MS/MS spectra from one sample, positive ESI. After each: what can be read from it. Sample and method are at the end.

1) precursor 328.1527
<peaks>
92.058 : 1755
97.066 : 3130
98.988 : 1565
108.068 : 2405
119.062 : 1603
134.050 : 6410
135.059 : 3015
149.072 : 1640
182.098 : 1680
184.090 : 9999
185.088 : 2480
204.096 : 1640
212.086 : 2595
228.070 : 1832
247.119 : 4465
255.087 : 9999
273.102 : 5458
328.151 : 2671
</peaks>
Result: Best ion formula, uncertain: C12H27NO7P+. The call may need more than this one scan. RT = 141 s

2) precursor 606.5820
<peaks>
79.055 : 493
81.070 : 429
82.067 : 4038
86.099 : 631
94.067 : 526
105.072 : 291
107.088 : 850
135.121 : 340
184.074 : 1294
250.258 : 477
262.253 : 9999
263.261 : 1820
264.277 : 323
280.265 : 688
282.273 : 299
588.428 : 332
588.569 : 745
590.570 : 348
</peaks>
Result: Tentatively the lipid Cer 39:2;O2 (C39H75NO3, [M+H]+). RT = 402 s.
Peaks:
- 280.265 C18H34NO+
- 262.253 C18H32N+
- 94.067 C6H8N+
- 81.070 C6H9+
- 79.055 C6H7+

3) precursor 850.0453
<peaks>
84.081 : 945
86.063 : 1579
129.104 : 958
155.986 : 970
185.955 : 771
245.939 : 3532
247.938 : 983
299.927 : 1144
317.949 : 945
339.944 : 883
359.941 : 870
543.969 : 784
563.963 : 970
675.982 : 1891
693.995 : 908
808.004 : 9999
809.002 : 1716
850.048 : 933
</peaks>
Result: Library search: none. Formula: undetermined. Losses from the precursor: C3H6 to 808.004. Fragments with one fitting formula: 84.081 C5H10N+. RT = 133 s

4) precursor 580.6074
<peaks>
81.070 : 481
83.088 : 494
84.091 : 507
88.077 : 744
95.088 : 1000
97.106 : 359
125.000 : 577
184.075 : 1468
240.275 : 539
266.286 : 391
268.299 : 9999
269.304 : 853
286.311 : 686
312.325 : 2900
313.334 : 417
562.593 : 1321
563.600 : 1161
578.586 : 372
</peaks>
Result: Ion C38H78NO2+, likely [M+H]+ of C38H77NO2; structure open. RT = 443 s.
Peaks:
- 562.593 C38H76NO+ loss of H2O
- 312.325 C20H42NO+
- 286.311 C18H40NO+
- 268.299 C18H38N+
- 81.070 C6H9+
Ranked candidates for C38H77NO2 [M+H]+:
- 0.08 N-[(2S,3R)-3-hydroxyoctadecan-2-yl]icosanamide, CCCCCCCCCCCCCCCCCCCC(=O)NC(C)C(O)CCCCCCCCCCCCCCC
- 0.05 N-(1-hydroxyoctadecan-2-yl)icosanamide, CCCCCCCCCCCCCCCCCCCC(=O)NC(CO)CCCCCCCCCCCCCCCC
- 0.87 other

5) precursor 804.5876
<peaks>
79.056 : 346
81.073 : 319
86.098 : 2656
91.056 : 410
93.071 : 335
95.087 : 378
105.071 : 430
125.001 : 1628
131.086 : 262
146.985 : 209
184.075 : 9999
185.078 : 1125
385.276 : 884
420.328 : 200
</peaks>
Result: Best ion formula, uncertain: C47H83NO7P+. RT = 515 s.
Peaks:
- 385.276 C25H37O3+
- 105.071 C8H9+

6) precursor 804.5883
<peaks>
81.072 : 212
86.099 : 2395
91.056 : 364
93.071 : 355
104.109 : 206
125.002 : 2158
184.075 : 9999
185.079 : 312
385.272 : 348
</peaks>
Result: Best ion formula, uncertain: C47H83NO7P+. RT = 463 s

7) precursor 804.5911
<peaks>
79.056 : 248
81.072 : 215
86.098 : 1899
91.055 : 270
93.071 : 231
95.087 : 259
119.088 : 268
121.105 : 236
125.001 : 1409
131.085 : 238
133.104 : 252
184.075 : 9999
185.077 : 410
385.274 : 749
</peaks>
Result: Best ion formula, uncertain: C47H83NO7P+. RT = 485 s.
Peaks:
- 184.075 C5H15NO4P+

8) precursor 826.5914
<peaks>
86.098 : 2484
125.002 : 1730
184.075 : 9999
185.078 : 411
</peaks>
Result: Probably PC 38:4;O, C46H84NO9P, as [M+H]+. This scan alone may not settle the call. RT = 323 s

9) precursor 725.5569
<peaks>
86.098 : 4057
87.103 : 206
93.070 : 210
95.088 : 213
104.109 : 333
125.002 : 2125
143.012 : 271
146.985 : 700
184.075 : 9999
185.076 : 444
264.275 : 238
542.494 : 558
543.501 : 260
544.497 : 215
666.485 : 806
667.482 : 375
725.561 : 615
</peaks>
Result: Probably SM 36:4;O2, C41H77N2O6P, as [M+H]+. RT = 304 s.
Peaks:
- 725.561 precursor
- 666.485 C38H69NO6P+ loss of C3H9N
- 542.494 C36H64NO2+
- 184.075 C5H15NO4P+
- 146.985 C4H4O4P+

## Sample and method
Source: Mus musculus
Mass spectrometer: maXis
Health: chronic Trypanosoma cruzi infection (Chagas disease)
Material: heart tissue
Project: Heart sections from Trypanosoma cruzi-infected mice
